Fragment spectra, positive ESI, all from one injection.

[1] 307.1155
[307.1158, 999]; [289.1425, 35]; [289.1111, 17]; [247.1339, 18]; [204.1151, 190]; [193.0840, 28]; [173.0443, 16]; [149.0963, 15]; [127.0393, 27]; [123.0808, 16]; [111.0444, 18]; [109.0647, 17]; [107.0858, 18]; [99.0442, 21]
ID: Ion formula probably C14H20NaO6+. Another ion of the same compound would help confirm this. (p = 0.90). RT 4.6 min.

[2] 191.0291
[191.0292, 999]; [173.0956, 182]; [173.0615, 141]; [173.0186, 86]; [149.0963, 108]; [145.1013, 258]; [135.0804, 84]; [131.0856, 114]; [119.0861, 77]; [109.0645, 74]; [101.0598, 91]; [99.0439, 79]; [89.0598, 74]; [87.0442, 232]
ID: Losses from the precursor: H2O to 173.0186. No confident formula. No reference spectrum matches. RT 2.4 min.

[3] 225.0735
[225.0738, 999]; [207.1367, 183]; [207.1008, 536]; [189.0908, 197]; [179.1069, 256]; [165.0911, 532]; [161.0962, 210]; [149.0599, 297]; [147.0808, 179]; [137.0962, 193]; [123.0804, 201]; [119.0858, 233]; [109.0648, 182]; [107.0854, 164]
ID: Ion formula probably C9H14NaO5+. Another ion of the same compound would help confirm this. (p = 0.62). RT 3.5 min.

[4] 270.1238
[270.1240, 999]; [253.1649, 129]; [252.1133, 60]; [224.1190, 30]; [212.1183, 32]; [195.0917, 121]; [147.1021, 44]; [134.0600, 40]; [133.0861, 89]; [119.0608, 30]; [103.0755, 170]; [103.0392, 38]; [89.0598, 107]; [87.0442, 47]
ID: Losses from the precursor: H2O to 252.1133, CH2O2 to 224.1190, C2H5NO2 to 195.0917. C15H16N3O2+; most likely C15H15N3O2 as [M+H]+. No structure assigned. (p = 0.82). RT 3.4 min.

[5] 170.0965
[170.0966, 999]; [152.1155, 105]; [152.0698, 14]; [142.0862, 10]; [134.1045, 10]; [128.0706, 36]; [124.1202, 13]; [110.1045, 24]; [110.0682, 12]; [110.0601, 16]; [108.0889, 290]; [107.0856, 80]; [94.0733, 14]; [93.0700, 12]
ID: Ion formula probably C12H12N+. The call may need more than this one scan. RT 3.7 min.

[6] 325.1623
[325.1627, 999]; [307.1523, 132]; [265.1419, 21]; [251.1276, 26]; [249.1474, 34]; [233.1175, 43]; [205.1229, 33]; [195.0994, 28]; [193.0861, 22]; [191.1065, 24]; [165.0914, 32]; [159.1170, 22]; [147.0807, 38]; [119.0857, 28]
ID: Losses from the precursor: H2O to 307.1523, C2H4O2 to 265.1419. Ion formula probably C15H26NaO6+. (p = 0.80). RT 5.4 min.

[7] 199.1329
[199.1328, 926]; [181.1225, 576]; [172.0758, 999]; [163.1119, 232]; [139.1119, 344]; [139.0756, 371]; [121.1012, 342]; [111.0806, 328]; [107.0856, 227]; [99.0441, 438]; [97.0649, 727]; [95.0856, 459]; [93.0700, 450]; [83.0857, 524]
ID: Losses from the precursor: H2O to 181.1225, 2 H2O to 163.1119, C2H4O2 to 139.1119. C11H19O3+; most likely C11H18O3 as [M+H]+. No structure assigned. (p = 0.83). RT 4.9 min.

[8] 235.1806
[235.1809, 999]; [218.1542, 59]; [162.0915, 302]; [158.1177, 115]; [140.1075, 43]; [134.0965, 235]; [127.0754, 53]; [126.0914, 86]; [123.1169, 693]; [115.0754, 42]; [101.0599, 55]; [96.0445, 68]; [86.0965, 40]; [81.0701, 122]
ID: C14H23N2O+; most likely C14H22N2O as [M+H]+. No structure assigned. Class: Benzene and substituted derivatives. A better scan would help confirm this. (p = 0.82). RT 4.0 min.

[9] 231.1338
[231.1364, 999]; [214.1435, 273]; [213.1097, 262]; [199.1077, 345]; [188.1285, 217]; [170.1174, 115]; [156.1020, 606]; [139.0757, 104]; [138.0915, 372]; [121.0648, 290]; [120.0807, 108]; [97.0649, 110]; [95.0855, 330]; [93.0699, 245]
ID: Losses from the precursor: CH4O to 199.1077, HNCO to 188.1285, C2H5NO2 to 156.1020. By mass alone: 156.1020 C8H14NO2+, 138.0915 C8H12NO+, 121.0648 C8H9O+, 95.0855 C7H11+, 93.0699 C7H9+. Tentative formulas, best first: C10H19N2O4+ (84% of fragment height). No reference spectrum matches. RT 2.9 min.

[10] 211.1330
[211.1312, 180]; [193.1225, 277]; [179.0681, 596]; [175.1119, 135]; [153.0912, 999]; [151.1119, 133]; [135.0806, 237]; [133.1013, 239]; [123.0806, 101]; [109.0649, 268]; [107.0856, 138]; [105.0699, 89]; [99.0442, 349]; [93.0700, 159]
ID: Losses from the precursor: H2O to 193.1225, 2 H2O to 175.1119, C2H4O2 to 151.1119. C12H19O3+; most likely C12H18O3 as [M+H]+. No structure assigned. (p = 0.78). RT 4.5 min.

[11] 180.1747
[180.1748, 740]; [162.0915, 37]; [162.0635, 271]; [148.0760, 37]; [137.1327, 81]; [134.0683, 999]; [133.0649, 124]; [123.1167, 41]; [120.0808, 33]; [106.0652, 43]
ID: Ion formula probably C12H22N+. Much of the strong signal is not assigned to this ion. RT 5.0 min.

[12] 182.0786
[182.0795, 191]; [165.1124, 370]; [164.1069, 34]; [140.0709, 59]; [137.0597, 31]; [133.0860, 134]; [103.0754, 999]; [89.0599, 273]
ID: Ion formula probably C7H13NNaO3+. The call may need more than this one scan. (p = 0.68). RT 2.2 min.

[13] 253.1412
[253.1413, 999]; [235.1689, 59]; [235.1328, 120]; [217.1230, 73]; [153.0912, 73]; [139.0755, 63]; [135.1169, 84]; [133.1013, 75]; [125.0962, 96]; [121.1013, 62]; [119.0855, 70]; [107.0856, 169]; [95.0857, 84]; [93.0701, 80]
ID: Ion formula probably C12H22NaO4+. The call may need more than this one scan. (p = 0.74). RT 5.7 min.

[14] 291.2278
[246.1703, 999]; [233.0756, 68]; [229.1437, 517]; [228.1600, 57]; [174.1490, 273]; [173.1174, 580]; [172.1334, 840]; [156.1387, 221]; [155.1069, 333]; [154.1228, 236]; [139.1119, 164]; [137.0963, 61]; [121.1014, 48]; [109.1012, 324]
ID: Losses from the precursor: C2H7N to 246.1703. C14H31N2O4+; most likely C14H27NO4 as [M+NH4]+. No structure assigned. (p = 0.76). RT 4.7 min.

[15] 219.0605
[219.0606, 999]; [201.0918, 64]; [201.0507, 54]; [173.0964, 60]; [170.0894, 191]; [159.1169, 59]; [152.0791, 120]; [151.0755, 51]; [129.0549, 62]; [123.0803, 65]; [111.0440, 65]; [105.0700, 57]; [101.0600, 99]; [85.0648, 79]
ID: Losses from the precursor: H2O to 201.0507. By mass alone: 105.0700 C8H9+. No confident formula. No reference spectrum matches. RT 4.5 min.

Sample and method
Source given for the study: environmental samples
Acquired on: Q Exactive
Study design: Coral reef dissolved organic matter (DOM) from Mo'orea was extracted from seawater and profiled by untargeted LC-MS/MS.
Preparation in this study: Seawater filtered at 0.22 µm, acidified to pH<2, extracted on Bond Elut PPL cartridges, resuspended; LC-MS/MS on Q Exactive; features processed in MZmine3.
Material: seawater DOM (PPL extract)
Method: Q Exactive LC-MS/MS, PPL extract
Setting: coral reef, Mo'orea
Title: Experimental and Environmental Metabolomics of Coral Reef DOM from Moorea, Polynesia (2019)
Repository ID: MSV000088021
